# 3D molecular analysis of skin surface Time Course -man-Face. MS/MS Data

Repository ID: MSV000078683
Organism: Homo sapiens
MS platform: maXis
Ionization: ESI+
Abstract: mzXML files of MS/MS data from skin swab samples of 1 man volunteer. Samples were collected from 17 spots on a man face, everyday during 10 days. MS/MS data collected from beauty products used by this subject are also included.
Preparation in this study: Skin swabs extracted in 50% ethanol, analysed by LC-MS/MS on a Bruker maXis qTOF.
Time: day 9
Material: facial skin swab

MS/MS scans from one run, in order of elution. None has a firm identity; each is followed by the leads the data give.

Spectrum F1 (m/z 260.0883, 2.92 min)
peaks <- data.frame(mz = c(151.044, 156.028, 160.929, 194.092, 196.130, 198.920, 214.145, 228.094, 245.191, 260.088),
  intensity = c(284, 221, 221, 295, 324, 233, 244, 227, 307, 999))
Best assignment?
Tentative composition C12H15NNaO4+. This ion alone may not settle the call. Some main peaks are unassigned, so the spectrum may be mixed.

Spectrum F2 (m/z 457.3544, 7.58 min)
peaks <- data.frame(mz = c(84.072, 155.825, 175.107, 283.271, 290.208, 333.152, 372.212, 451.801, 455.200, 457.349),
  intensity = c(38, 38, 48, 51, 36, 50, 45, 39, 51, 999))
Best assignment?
Tentative composition C24H50NaO6+. This ion alone may not settle the call.

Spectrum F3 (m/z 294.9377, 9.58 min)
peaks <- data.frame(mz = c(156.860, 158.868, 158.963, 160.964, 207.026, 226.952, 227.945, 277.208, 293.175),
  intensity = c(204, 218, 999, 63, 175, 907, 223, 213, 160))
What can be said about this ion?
Likely inorganic or metal-containing ion. Confidence 0.65.

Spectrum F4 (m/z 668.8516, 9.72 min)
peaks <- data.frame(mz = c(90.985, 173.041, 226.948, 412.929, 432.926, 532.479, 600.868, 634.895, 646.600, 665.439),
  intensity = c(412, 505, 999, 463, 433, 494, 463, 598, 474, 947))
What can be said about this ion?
Likely inorganic or metal-containing ion. Confidence 0.65.

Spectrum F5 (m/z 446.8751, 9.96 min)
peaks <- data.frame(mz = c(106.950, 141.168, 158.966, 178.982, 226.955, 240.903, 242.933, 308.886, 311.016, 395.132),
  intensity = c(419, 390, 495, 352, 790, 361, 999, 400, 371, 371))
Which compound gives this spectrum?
Likely inorganic or metal-containing ion. Confidence 0.65.
